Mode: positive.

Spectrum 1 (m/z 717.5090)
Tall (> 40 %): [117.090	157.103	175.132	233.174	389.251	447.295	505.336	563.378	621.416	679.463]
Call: Tentative formulas, best first: C39H74O9P+ (96% of fragment height). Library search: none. Elutes at 9.0 min.

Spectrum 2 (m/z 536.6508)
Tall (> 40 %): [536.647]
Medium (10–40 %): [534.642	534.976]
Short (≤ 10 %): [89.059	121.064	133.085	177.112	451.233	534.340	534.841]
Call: Reads as inorganic or metal-containing ion. This scan alone may not settle the call. Elutes at 6.7 min.

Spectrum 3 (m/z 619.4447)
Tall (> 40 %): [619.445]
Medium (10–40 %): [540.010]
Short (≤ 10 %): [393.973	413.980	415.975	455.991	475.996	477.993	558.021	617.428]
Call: Tentative composition C31H64NaO10+. This ion alone may not settle the call. Elutes at 7.0 min.

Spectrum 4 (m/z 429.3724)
Tall (> 40 %): [429.372 [precursor]]
Medium (10–40 %): [145.099	175.111 [C12H15O+]	393.350 [C29H45+ loss of 2 H2O]	411.363 [C29H47O+ loss of H2O]	412.365]
Short (≤ 10 %): [95.085 [C7H11+]	149.095 [C10H13O+]	157.100 [C12H13+]	159.114]
Call: Likely formula C29H48O2 ([M+H]+, ion C29H49O2+). Elutes at 9.2 min.
Possible structures for C29H48O2 [M+H]+ (probability): CCC(CCC(C)C1CCC2C3C(=O)C=C4CC(O)CCC4(C)C3CCC12C)C(C)C: 0.12 | CCC(CCC(C)C1CCC2C3C(C=O)=C4CC(O)CCC4(C)C3CCC12C)C(C)C: 0.08 | Stigmastane-3,6-dione, CCC(CCC(C)C1CCC2C3CC(=O)C4CC(=O)CCC4(C)C3CCC12C)C(C)C: 0.04 | not listed: 0.76

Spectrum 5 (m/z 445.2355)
Tall (> 40 %): [443.337	445.235 [precursor]]
Medium (10–40 %): [179.068 [C8H12NaO3+]	259.035 [C8H13NaO6P+]	315.098 [C12H21NaO6P+]	333.108 [C12H23NaO7P+]	389.171 [C16H31NaO7P+ loss of C4H8]]
Short (≤ 10 %): [287.102 [C11H21NaO5P+]	343.166	390.175]
Call: Tentative composition C20H39NaO7P+. Likely class: Organic phosphonic acids and derivatives. Elutes at 7.3 min.

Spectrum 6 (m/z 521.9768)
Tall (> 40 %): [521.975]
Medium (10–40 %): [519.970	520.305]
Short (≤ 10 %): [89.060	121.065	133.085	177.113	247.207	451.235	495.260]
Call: By mass alone: 89.060 C4H9O2+. Possible markers: 89.060 (polyethylene glycol unit). No formula scored well. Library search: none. Elutes at 6.7 min.

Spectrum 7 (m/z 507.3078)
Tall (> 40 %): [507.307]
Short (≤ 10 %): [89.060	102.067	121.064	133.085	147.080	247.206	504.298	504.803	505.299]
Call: By mass alone: 89.060 C4H9O2+. Possible markers: 89.060 (polyethylene glycol unit). No formula scored well. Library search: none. Elutes at 6.8 min.

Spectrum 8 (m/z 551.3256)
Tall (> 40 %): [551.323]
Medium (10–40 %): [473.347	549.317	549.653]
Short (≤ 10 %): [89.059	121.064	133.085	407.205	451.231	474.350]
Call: By mass alone: 89.059 C4H9O2+. Possible markers: 89.059 (polyethylene glycol unit). No formula scored well. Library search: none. Elutes at 6.7 min.

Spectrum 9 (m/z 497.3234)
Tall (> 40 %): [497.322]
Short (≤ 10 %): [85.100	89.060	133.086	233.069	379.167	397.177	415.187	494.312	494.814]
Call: By mass alone: 89.060 C4H9O2+, 85.100 C6H13+. Possible markers: 89.060 (polyethylene glycol unit). No formula scored well. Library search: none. Elutes at 7.0 min.

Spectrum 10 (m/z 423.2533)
Tall (> 40 %): [180.989 [C4H6O6P+]]
Medium (10–40 %): [134.984 [C3H4O4P+]	152.994 [C3H6O5P+]	162.979 [C4H4O5P+]]
Short (≤ 10 %): [181.993	199.000	237.052]
Call: [M+H]+ of C20H39O7P; best candidate, uncertain: dibutyl 2-dibutoxyphosphorylbutanedioate, CCCCOC(=O)CC(C(=O)OCCCC)P(=O)(OCCCC)OCCCC. Likely class: Organic phosphonic acids and derivatives. Elutes at 7.3 min.
Possible structures for C20H39O7P [M+H]+ (probability): dibutyl 2-dibutoxyphosphorylbutanedioate, CCCCOC(=O)CC(C(=O)OCCCC)P(=O)(OCCCC)OCCCC: 0.64 | not listed: 0.36

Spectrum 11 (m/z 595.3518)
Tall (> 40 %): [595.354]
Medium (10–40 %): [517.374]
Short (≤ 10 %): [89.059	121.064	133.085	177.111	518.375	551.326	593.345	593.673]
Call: By mass alone: 89.059 C4H9O2+. Possible markers: 89.059 (polyethylene glycol unit). No formula scored well. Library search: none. Elutes at 6.7 min.

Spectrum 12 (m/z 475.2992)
Tall (> 40 %): [251.046 [C12H12O4P+]	307.109 [C16H20O4P+]	363.173 [C20H28O4P+]]
Medium (10–40 %): [252.050	308.113	364.178]
Short (≤ 10 %): [147.115 [C11H15+]	175.016	472.366	473.356]
Call: Likely formula C28H43O4P ([M+H]+, ion C28H44O4P+). Likely class: Organic phosphoric acids and derivatives. Elutes at 7.8 min.
Possible structures for C28H43O4P [M+H]+ (probability): bis(2,4-ditert-butylphenyl) hydrogen phosphate, CC(C)(C)c1ccc(OP(=O)(O)Oc2ccc(C(C)(C)C)cc2C(C)(C)C)c(C(C)(C)C)c1: 0.30 | bis(2,6-ditert-butylphenyl) hydrogen phosphate, CC(C)(C)c1cccc(C(C)(C)C)c1OP(=O)(O)Oc1c(C(C)(C)C)cccc1C(C)(C)C: 0.07 | CC(C)(C)CC(C)(C)c1ccc(OP(=O)(O)Oc2ccc(C(C)(C)CC(C)(C)C)cc2)cc1: 0.04 | bis(3,5-ditert-butylphenyl) hydrogen phosphate, CC(C)(C)c1cc(OP(=O)(O)Oc2cc(C(C)(C)C)cc(C(C)(C)C)c2)cc(C(C)(C)C)c1: 0.03 | not listed: 0.56

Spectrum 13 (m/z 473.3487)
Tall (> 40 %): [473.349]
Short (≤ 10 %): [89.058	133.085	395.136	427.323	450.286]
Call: Tentative composition C24H50NaO7+. This scan alone may not settle the call. Elutes at 6.9 min.

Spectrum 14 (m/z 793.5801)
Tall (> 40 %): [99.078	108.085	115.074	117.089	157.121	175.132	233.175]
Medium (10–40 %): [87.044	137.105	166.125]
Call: Tentative composition C44H83NaO8P+. This ion alone may not settle the call. Elutes at 9.7 min.

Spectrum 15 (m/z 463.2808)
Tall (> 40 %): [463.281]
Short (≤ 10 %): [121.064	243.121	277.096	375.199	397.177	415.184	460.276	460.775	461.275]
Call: No formula scored well. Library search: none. Elutes at 6.8 min.

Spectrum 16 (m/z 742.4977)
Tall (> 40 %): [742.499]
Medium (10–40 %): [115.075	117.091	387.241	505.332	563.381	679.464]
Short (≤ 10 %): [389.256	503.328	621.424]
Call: Tentative formulas, best first: C40H73NO9P+ (88% of fragment height). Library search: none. Elutes at 9.3 min.

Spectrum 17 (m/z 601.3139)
Tall (> 40 %): [315.097	601.314 [precursor]]
Medium (10–40 %): [179.067 [C8H12NaO3+]	259.034	499.245	527.239 [C24H41NaO9P+ loss of C4H10O]	545.249 [C24H43NaO10P+ loss of C4H8]]
Short (≤ 10 %): [316.101	471.177 [C20H33NaO9P+]	528.243]
Call: Likely formula C28H51O10P ([M+Na]+, ion C28H51NaO10P+). This scan alone may not settle the call. Elutes at 8.0 min.

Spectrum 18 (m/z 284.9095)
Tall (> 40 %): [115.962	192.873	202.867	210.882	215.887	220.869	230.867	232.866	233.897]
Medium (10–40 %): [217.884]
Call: Reads as inorganic or metal-containing ion. Elutes at 10.6 min.

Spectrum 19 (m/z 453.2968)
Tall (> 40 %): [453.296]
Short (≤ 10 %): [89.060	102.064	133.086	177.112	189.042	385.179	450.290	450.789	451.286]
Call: By mass alone: 89.060 C4H9O2+. Possible markers: 89.060 (polyethylene glycol unit). No formula scored well. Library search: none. Elutes at 7.0 min.

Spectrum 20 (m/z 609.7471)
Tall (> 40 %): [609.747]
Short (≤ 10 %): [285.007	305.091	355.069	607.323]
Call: Reads as siloxane background ion. This scan alone may not settle the call. Elutes at 10.3 min.

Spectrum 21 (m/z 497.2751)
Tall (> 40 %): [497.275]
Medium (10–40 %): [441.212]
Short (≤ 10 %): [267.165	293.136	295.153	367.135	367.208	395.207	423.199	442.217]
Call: Tentative composition C28H43NaO4P+. This ion alone may not settle the call. Elutes at 7.5 min.

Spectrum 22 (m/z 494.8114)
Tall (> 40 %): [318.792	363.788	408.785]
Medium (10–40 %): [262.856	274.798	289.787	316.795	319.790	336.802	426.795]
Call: Reads as inorganic or metal-containing ion. Elutes at 10.2 min.

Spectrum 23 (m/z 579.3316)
Tall (> 40 %): [180.989 [C4H6O6P+]	262.995]
Medium (10–40 %): [162.977 [C4H4O5P+]	216.989 [C7H6O6P+]	235.000	244.985 [C8H6O7P+]	319.057]
Short (≤ 10 %): [219.006	237.050	263.998]
Call: Likely formula C28H51O10P ([M+H]+, ion C28H52O10P+). This scan alone may not settle the call. Elutes at 8.0 min.
Possible structures for C28H51O10P [M+H]+ (probability): CCCCOC(=O)CC(C(=O)OCCCC)P(=O)(OCCCC)C(CC(=O)OCCCC)C(=O)OCCCC (in silico): 0.13 | not listed: 0.87

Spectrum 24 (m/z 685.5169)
Tall (> 40 %): [89.059 [C4H9O2+]	133.086 [C6H13O3+]	177.112 [C8H17O4+]	619.445 [C33H63O10+ loss of C2H10O2]]
Medium (10–40 %): [127.147 [C9H19+]	175.098 [C8H15O4+]	183.211 [C13H27+]	620.450	682.434	683.418]
Call: Tentative composition C35H73O12+. Elutes at 7.2 min.
Possible structures for C35H72O12 [M+H]+ (probability): CCCCCCCCCCCCCOCCOCCOCCOCCOCCOCCOCCOCCOCCOCCOCCO: 0.38 | CC(C)CCCCCCCCCCOCCOCCOCCOCCOCCOCCOCCOCCOCCOCCOCCO: 0.03 | not listed: 0.59

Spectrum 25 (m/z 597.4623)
Tall (> 40 %): [89.059 [C4H9O2+]	133.085 [C6H13O3+]]
Medium (10–40 %): [85.100 [C6H13+]	87.043 [C4H7O2+]	177.112 [C8H17O4+]]
Short (≤ 10 %): [71.086 [C5H11+]	113.133 [C8H17+]	183.208	325.198	531.390 [C29H55O8+ loss of C2H10O2]]
Call: Likely formula C31H64O10 ([M+H]+, ion C31H65O10+). Likely class: Organooxygen compounds. Elutes at 7.2 min.
Possible structures for C31H64O10 [M+H]+ (probability): CCCCCCCCCCCCCOCCOCCOCCOCCOCCOCCOCCOCCOCCO: 0.35 | CCCCCCCCCCC(C)COCCOCCOCCOCCOCCOCCOCCOCCOCCO: 0.04 | CC(C)CCCCCCCCCCOCCOCCOCCOCCOCCOCCOCCOCCOCCO: 0.04 | CCCCCCCC(CCCCC)OCCOCCOCCOCCOCCOCCOCCOCCOCCO: 0.03 | not listed: 0.54

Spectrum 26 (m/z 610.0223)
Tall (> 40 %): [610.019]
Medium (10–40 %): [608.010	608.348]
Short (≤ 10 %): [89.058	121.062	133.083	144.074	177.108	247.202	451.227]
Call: By mass alone: 89.058 C4H9O2+. Possible markers: 89.058 (polyethylene glycol unit). No formula scored well. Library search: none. Elutes at 6.6 min.

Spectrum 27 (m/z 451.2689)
Tall (> 40 %): [451.268 [precursor]]
Medium (10–40 %): [205.156	395.210 [C21H31O7+ loss of C4H8]]
Short (≤ 10 %): [233.155 [C15H21O2+]	396.210]
Call: Tentative composition C25H39O7+. Elutes at 7.6 min.

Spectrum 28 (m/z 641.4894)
Tall (> 40 %): [133.086 [C6H13O3+]	325.200 [C18H29O5+]	337.108]
Medium (10–40 %): [89.059 [C4H9O2+]	177.111 [C8H17O4+]	326.204	338.107	341.173	575.418 [C31H59O9+ loss of C2H10O2]]
Short (≤ 10 %): [85.102 [C6H13+]]
Call: Likely formula C33H68O11 ([M+H]+, ion C33H69O11+). Likely class: Organooxygen compounds. This scan alone may not settle the call. Elutes at 7.2 min.
Possible structures for C33H68O11 [M+H]+ (probability): C13-Alcohol-10-ethoxylate, CCCCCCCCCCCCCOCCOCCOCCOCCOCCOCCOCCOCCOCCOCCO: 0.27 | not listed: 0.73

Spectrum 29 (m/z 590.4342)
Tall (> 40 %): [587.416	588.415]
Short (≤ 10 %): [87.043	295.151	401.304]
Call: By mass alone: 87.043 C4H7O2+. Tentative formulas, best first: C35H61NO4P+ (100% of fragment height). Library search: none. Elutes at 8.2 min.

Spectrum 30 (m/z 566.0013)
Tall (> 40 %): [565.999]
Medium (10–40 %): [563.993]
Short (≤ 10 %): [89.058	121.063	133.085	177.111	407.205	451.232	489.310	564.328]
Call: By mass alone: 89.058 C4H9O2+. Possible markers: 89.058 (polyethylene glycol unit). No formula scored well. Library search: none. Elutes at 6.7 min.

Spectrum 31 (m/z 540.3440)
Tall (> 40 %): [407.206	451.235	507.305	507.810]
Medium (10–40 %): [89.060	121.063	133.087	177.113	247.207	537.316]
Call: By mass alone: 89.060 C4H9O2+. Possible markers: 89.060 (polyethylene glycol unit). No formula scored well. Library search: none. Elutes at 6.8 min.

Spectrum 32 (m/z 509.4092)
Tall (> 40 %): [89.059	133.085]
Medium (10–40 %): [69.070 [C5H9+]	90.063	177.109	475.309	475.809	507.335]
Short (≤ 10 %): [87.043 [C4H7O2+]	443.346]
Call: Tentative composition C27H57O8+. Elutes at 7.2 min.
Possible structures for C27H56O8 [M+H]+ (probability): CCCCCCCCCCCCCOCCOCCOCCOCCOCCOCCOCCO: 0.20 | CC(C)CCCCCCCCCCOCCOCCOCCOCCOCCOCCOCCO: 0.04 | not listed: 0.76

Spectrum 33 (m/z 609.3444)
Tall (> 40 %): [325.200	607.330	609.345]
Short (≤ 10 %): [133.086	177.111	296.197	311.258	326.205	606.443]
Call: Tentative composition C34H50NaO8+. Elutes at 7.2 min.

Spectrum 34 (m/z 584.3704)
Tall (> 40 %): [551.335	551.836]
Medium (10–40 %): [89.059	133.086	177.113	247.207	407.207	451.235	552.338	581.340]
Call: By mass alone: 89.059 C4H9O2+. Possible markers: 89.059 (polyethylene glycol unit). No formula scored well. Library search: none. Elutes at 6.8 min.

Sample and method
Organism: Homo sapiens
Mass spectrometer: maXis
Preparation in this study: Swabs extracted in 90% ethanol; samples injected in 50% MeOH with 1 uM sulfadimethoxine; C18 reversed-phase UHPLC on a Bruker maXis Impact, positive mode MS/MS.
Clinical group: pregnant
Treatment: after probiotic supplement
Method: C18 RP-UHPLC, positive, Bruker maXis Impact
Material: vaginal swab
Dataset: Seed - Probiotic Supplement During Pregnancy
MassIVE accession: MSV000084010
